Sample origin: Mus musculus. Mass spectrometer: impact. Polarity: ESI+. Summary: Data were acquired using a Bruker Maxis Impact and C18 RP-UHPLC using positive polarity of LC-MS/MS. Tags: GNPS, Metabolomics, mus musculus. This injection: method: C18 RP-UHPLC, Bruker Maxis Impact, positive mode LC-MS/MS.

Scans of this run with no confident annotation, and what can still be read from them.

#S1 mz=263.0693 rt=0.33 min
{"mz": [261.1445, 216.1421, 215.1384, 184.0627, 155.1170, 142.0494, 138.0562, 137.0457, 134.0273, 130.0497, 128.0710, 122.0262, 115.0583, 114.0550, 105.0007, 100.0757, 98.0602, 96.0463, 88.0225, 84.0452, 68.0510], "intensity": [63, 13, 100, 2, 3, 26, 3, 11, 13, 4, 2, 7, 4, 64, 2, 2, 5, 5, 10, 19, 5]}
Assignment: Losses from the precursor: C5H7NO3 to 134.0273. Likely formula C9H14N2O5S ([M+H]+, ion C9H15N2O5S+). Much of the strong signal is not assigned to this ion.

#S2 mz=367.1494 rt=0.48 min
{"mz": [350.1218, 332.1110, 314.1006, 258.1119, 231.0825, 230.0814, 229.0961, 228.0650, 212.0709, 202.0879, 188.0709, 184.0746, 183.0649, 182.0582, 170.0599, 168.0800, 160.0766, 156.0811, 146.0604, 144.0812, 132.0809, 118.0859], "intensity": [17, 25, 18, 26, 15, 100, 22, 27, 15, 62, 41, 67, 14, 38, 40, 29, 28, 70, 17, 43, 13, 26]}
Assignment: Losses from the precursor: NH3 to 350.1218, H2O + NH3 to 332.1110. Low-mass fragments fit 156.0811 C11H10N+, 144.0812 C10H10N+, 118.0859 C5H12NO2+.

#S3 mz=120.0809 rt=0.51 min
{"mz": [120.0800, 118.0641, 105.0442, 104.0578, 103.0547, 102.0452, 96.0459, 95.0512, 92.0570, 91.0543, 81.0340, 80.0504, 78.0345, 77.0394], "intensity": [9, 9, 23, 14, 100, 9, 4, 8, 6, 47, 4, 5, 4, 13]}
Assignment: Losses from the precursor: NH3 to 103.0547. The ion is C8H10N+. This scan alone may not settle the call. Estimated probability 0.98.

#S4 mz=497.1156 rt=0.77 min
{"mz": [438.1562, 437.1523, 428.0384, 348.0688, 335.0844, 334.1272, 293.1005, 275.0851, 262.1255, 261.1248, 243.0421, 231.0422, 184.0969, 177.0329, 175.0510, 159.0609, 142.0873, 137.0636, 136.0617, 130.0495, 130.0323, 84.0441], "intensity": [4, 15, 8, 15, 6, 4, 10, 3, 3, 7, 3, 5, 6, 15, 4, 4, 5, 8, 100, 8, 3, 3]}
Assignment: Low-mass fragments fit 136.0617 C5H6N5+, 130.0495 C5H8NO3+. Commonly read as 136.0617 (protonated adenine), though other structures fit.

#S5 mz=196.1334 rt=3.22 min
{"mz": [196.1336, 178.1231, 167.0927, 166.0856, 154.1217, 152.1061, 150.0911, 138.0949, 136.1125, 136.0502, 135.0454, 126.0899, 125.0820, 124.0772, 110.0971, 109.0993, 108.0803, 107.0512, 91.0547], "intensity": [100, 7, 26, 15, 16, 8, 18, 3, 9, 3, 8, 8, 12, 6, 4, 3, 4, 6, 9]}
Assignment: Losses from the precursor: H2O to 178.1231, C2H2O to 154.1217, C2H6O to 150.0911, C2H4O2 to 136.1125. The ion is C11H18NO2+. Estimated probability 0.99.

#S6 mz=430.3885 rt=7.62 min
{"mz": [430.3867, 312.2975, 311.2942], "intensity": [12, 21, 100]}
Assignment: Ion formula probably C25H52NO4+. Estimated probability 0.80.
Possible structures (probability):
- bis(2-hydroxyethyl)-methyl-(2-octadecanoyloxyethyl)azanium, CCCCCCCCCCCCCCCCCC(=O)OCC[N+](C)(CCO)CCO as [M]+ 0.23
- 2-(2-prop-2-enoxyethoxy)ethyl octadecanoate, C=CCOCCOCCOC(=O)CCCCCCCCCCCCCCCCC as [M+NH4]+ 0.07
- something else 0.70

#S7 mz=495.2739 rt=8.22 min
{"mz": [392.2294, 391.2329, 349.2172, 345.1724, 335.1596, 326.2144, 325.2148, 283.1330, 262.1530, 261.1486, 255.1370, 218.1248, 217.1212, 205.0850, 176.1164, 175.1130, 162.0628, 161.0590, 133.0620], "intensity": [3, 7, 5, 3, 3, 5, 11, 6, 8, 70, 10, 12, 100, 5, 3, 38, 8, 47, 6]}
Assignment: Ion formula probably C30H39O6+. Estimated probability 0.60.

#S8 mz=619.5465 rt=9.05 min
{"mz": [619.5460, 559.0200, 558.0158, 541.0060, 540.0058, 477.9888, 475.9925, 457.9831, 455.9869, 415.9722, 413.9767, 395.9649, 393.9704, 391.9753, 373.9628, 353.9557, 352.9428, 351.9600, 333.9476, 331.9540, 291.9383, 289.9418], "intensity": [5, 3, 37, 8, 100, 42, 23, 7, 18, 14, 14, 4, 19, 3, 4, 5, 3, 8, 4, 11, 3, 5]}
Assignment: Likely inorganic or metal-containing ion. Estimated probability 0.80.

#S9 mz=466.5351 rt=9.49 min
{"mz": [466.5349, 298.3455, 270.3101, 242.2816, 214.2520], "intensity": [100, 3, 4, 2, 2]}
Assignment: The ion is C32H68N+.
